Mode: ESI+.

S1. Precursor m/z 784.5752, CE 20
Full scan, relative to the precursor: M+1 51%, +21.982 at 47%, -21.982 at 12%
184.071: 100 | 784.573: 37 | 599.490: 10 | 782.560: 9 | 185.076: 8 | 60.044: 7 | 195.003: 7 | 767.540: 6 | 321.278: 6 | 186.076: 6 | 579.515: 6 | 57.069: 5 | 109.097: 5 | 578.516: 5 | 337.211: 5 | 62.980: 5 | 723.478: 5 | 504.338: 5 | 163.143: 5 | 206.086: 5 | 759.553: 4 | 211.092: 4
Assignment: Likely the lipid PC 36:3 (C44H82NO8P, [M+H]+). Observed at 18.8 min.
Peak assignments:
- 57.069 C4H9+
- 60.044 C2H6NO+
- 184.071 C5H15NO4P+
- 195.003 C5H8O6P+
- 321.278 C21H37O2+
- 504.338 C26H51NO6P+
- 579.515 C33H72O5P+
- 784.573 precursor

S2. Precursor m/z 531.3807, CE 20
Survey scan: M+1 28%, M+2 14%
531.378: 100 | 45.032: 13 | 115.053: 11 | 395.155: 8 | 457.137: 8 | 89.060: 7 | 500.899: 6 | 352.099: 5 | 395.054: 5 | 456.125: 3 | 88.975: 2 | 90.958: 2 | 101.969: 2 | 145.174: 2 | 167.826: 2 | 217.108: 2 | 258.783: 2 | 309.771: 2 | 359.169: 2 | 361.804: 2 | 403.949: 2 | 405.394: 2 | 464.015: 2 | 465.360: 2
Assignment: By mass alone: 89.060 C4H9O2+, 45.032 C2H5O+. Often a marker: 89.060 (polyethylene glycol unit); isomers are possible. Observed at 18.8 min.

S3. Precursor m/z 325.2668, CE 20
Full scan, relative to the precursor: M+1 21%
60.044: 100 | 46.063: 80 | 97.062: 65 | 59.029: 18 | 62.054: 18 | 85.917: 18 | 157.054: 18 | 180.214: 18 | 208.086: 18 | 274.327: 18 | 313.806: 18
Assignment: By mass alone: 60.044 C2H6NO+, 46.063 C2H8N+. Observed at 18.8 min.

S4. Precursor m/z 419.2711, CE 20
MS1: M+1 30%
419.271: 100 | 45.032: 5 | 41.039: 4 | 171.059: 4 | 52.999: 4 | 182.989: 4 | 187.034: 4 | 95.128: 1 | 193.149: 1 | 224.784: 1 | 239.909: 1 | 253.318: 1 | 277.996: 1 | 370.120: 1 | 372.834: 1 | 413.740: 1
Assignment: By mass alone: 45.032 C2H5O+, 41.039 C3H5+. Observed at 18.8 min.

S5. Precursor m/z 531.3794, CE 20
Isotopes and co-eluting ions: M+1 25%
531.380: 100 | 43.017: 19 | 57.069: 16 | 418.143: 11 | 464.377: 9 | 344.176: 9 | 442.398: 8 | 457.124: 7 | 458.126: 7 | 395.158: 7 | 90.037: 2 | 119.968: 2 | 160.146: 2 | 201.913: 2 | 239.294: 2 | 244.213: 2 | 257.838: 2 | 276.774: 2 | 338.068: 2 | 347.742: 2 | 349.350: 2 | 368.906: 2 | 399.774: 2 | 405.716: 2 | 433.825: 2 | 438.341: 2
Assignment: By mass alone: 57.069 C4H9+, 43.017 C2H3O+. Observed at 18.8 min.

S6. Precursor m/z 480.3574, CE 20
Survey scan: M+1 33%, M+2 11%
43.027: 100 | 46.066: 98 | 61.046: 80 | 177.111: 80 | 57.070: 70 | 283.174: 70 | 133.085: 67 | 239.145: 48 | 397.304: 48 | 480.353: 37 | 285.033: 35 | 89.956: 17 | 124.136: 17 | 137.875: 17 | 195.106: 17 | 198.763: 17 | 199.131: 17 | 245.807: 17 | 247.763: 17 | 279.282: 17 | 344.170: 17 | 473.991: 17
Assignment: By mass alone: 57.070 C4H9+, 46.066 C2H8N+. Observed at 18.8 min.

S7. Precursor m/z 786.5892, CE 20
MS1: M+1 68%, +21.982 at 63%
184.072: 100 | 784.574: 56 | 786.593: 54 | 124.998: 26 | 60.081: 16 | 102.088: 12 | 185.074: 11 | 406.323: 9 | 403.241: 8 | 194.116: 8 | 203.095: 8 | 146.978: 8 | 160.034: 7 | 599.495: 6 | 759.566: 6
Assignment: Tentatively the lipid PC 36:3 (C44H82NO8P, [M+H]+). The selected precursor is its M+2 isotope peak. Observed at 18.8 min.

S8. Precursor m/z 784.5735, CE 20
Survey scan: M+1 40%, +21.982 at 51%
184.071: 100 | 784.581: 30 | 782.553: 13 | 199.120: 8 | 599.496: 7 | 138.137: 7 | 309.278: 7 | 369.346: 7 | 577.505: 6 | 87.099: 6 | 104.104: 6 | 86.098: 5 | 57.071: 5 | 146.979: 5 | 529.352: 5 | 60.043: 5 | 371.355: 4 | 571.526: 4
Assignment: Tentatively the lipid PC 36:3 (C44H82NO8P, [M+H]+). Observed at 18.8 min.
Peak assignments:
- 57.071 C4H9+
- 60.043 C2H6NO+
- 184.071 C5H15NO4P+
- 309.278 C20H37O2+
- 369.346 C27H45+
- 599.496 C39H67O4+
- 784.581 precursor

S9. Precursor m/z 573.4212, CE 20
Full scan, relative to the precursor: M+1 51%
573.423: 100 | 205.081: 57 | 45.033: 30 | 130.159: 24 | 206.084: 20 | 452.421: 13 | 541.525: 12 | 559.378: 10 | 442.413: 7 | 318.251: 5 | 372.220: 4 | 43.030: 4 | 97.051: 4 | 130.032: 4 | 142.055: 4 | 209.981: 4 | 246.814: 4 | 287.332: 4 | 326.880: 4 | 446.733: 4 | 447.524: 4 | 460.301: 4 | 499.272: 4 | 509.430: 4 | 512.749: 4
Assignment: By mass alone: 130.159 C8H20N+, 45.033 C2H5O+. Observed at 18.8 min.

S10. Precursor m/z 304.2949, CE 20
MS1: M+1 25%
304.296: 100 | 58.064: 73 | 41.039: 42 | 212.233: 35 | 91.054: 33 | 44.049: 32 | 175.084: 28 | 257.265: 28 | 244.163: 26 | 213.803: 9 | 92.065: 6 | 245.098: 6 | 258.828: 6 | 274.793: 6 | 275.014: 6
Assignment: [M]+ of C21H38N; a weak lead is Benzododecinium, CCCCCCCCCCCC[N+](C)(C)Cc1ccccc1 or something close to it. Observed at 18.8 min.
Structure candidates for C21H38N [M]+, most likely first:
- Benzododecinium, CCCCCCCCCCCC[N+](C)(C)Cc1ccccc1 (0.56)
- none of these (0.44)
Peak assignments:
- 41.039 C3H5+
- 44.049 C2H6N+
- 58.064 C3H8N+
- 91.054 C7H7+
- 304.296 precursor

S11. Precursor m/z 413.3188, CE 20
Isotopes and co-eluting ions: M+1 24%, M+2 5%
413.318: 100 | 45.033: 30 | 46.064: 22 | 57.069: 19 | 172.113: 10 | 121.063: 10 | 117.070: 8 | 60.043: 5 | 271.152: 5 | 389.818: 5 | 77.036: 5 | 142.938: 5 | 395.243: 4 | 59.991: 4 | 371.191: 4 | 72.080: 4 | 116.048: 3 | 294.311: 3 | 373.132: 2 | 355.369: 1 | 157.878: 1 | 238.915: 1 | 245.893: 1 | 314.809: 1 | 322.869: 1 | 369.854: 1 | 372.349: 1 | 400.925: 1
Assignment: By mass alone: 72.080 C4H10N+, 60.043 C2H6NO+, 57.069 C4H9+, 46.064 C2H8N+, 45.033 C2H5O+. Observed at 18.8 min.

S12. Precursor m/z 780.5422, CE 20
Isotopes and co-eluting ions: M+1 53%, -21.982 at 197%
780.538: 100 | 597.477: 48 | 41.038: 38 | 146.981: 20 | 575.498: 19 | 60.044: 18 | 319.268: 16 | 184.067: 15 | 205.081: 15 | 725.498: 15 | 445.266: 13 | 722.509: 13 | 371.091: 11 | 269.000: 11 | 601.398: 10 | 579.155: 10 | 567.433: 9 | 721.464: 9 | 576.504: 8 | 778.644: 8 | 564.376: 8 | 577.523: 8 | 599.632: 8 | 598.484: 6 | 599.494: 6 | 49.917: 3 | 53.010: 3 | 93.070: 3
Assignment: Likely the lipid PC 34:2 (C42H80NO8P, [M+Na]+). This ion alone may not settle the call. Observed at 18.8 min.
Peak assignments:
- 41.038 C3H5+
- 60.044 C2H6NO+
- 93.070 C7H9+
- 146.981 C2H5NaO4P+
- 205.081 C10H14NaO3+
- 564.376 C30H56NNaO5P+
- 725.498 C39H75NaO8P+ (loss of C3H5N)
- 780.538 precursor

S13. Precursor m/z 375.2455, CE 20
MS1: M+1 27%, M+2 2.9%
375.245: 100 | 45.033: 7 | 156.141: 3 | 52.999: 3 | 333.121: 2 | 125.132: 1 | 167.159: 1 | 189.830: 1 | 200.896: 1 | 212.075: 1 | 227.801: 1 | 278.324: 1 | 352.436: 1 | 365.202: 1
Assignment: By mass alone: 125.132 C9H17+, 45.033 C2H5O+. Observed at 18.9 min.

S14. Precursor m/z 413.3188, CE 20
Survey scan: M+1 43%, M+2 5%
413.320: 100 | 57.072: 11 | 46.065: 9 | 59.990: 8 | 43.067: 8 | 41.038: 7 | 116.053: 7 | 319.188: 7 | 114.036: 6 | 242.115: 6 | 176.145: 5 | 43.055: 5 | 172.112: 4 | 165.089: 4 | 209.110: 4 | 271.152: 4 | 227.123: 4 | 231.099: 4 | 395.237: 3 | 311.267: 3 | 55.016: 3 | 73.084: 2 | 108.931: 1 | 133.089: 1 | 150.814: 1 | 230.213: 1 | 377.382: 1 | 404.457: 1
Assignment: By mass alone: 55.016 C3H3O+, 46.065 C2H8N+, 43.055 C3H7+, 41.038 C3H5+. Observed at 18.9 min.

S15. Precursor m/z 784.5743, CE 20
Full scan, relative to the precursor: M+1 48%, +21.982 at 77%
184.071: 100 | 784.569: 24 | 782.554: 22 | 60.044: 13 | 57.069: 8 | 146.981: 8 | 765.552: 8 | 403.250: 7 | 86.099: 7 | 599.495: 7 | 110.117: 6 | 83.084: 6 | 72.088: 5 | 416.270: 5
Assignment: Likely formula C44H82NO8P ([M+H]+, ion C44H83NO8P+). Observed at 18.9 min.
Peak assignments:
- 57.069 C4H9+
- 60.044 C2H6NO+
- 83.084 C6H11+
- 184.071 C5H15NO4P+
- 599.495 C39H67O4+

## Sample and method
Species: Homo sapiens
MS platform: Bruker TIMS tof MS
Preparation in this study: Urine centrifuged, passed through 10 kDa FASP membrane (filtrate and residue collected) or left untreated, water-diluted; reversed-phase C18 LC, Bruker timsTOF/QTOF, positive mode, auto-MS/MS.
Study design: Evaluates filter aided sample preparation (FASP) as a way to isolate both protein and metabolite fractions from one urine sample. Metabolite profiles of FASP filtrate and FASP residue (concentrate) are compared with untreated raw urine by LC-MS.
Run details: extract: FASP filtrate; material: urine; sample source: Urine; chromatography: Reversed phase; Bruker Intensity Solo 1.8 C18-2 (2.1 × 100 mm 1.8 μm 90 Å)
Dataset: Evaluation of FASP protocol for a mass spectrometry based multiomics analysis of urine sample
